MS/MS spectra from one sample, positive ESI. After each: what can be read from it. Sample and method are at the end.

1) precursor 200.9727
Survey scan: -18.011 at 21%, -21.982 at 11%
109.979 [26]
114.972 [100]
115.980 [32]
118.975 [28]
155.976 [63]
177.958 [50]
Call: Likely inorganic or metal-containing ion. Observed at 2.0 min. Collision energy 30.

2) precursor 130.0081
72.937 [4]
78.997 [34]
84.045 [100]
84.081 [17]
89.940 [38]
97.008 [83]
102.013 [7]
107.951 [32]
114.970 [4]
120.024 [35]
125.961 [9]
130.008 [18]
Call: Probably not a sample metabolite as such: aluminium adduct ion, AlC3H5NO3+. The spectrum may be mixed. Observed at 2.0 min. Collision energy 30.

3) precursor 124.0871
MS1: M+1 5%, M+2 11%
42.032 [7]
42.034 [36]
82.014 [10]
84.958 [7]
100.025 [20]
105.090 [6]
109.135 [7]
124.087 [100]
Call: The ion is C6H10N3+. This scan alone may not settle the call. Observed at 2.0 min. Collision energy 30.

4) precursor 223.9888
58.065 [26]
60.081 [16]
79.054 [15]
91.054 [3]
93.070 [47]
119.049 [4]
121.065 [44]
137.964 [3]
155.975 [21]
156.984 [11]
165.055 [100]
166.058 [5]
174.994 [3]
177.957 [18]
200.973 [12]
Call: Unassigned. The spectrum may be mixed. Observed at 2.0 min. Collision energy 30.

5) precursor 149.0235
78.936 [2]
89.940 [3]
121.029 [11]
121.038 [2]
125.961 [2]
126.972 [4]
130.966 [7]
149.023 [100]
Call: The ion is C8H5O3+. May be an in-source fragment. The spectrum may be mixed. Observed at 2.0 min. Collision energy 30.

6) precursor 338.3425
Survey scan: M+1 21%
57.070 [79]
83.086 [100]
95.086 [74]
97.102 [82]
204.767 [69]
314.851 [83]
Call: Tentative composition C22H44NO+. Observed at 2.0 min. Collision energy 30.
Peak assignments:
- 57.070 C4H9+
- 83.086 C6H11+
- 95.086 C7H11+
- 97.102 C7H13+

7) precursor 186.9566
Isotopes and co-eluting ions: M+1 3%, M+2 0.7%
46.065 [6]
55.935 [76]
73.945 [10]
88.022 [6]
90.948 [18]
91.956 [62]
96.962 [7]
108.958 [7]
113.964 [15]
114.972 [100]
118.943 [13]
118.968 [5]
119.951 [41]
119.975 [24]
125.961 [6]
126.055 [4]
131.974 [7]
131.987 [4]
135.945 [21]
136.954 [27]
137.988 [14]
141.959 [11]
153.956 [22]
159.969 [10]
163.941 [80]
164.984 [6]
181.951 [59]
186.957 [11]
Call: Likely inorganic or metal-containing ion. Observed at 2.0 min. Collision energy 30.

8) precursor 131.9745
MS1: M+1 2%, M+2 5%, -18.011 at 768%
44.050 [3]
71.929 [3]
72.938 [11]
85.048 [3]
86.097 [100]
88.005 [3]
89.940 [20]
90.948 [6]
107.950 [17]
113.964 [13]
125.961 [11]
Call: Probably not a sample metabolite as such: iron adduct ion, FeC2H6NO2+. This scan alone may not settle the call. Observed at 2.0 min. Collision energy 30.

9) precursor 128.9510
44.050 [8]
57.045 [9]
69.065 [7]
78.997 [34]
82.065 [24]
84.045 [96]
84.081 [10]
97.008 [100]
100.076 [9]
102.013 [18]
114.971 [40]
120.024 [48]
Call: No annotation. Observed at 2.0 min. Collision energy 30.

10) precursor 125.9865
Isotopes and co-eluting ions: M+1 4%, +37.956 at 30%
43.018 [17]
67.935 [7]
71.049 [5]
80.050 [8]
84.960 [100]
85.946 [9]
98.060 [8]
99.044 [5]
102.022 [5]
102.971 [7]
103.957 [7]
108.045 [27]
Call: Likely inorganic or metal-containing ion. Observed at 2.0 min. Collision energy 30.

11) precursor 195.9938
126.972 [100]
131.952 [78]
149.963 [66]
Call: Likely inorganic or metal-containing ion. Observed at 2.0 min. Collision energy 30.

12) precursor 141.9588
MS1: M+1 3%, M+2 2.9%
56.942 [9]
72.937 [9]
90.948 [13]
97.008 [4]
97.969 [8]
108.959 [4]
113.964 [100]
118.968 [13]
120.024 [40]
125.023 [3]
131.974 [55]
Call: Likely inorganic or metal-containing ion. Observed at 2.0 min. Collision energy 30.

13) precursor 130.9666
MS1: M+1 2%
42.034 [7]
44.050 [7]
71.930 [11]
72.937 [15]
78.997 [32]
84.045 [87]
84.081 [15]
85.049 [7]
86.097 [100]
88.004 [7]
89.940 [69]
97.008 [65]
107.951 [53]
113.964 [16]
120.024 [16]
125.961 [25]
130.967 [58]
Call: Unknown. Observed at 2.0 min. Collision energy 30.

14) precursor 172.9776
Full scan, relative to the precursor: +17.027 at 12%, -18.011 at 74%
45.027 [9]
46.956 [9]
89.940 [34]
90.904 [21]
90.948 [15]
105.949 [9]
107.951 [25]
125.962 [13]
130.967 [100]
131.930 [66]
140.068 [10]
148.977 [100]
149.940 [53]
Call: Likely inorganic or metal-containing ion. Observed at 2.0 min. Collision energy 30.

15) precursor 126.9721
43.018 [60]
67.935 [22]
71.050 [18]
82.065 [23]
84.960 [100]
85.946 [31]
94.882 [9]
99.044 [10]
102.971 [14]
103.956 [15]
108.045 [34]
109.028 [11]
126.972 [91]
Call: Likely inorganic or metal-containing ion. The spectrum may be mixed. Observed at 2.0 min. Collision energy 30.

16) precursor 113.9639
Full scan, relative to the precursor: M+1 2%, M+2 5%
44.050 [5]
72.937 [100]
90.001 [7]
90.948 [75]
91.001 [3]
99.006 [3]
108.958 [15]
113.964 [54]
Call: Probably not a sample metabolite as such: iron adduct ion, FeC2H4NO+. Observed at 2.0 min. Collision energy 30.

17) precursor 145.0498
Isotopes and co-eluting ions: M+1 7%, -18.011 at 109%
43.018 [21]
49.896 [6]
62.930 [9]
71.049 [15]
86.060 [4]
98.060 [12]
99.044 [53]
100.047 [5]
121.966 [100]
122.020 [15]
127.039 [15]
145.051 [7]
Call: The ion is C6H9O4+. Some main peaks are unassigned, so the spectrum may be mixed. Observed at 2.0 min. Collision energy 30.

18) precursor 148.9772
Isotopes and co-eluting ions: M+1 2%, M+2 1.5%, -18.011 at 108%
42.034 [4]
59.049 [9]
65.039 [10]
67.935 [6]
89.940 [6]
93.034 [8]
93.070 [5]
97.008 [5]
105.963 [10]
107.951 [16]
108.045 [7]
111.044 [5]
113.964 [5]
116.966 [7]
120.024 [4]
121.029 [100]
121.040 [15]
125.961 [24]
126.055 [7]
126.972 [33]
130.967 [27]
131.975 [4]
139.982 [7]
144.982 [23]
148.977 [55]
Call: Probably not a sample metabolite as such: iron adduct ion, FeC3H6N2Na+. This scan alone may not settle the call. Observed at 2.0 min. Collision energy 30.

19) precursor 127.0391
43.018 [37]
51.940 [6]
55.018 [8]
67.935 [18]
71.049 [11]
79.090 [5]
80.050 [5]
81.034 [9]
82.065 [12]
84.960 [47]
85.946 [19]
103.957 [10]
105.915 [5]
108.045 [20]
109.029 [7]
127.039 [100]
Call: The ion is C6H7O3+. The spectrum may be mixed. Observed at 2.0 min. Collision energy 30.

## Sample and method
Instrument: Thermo Orbitrap Exploris 120
Study design: Psychrophilic and thermophilic bacterial isolates from raw cow milk were re-inoculated into sterilized milk to profile their metabolites. The study asks how the two groups differ in metabolic signatures relevant to milk spoilage and safety. Each isolate has one run per ion mode.
Group: psychrophile
Treatment: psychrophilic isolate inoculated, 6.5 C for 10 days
Material: sterilized milk culture
Method: positive ion mode
Strain: isolate A40
Data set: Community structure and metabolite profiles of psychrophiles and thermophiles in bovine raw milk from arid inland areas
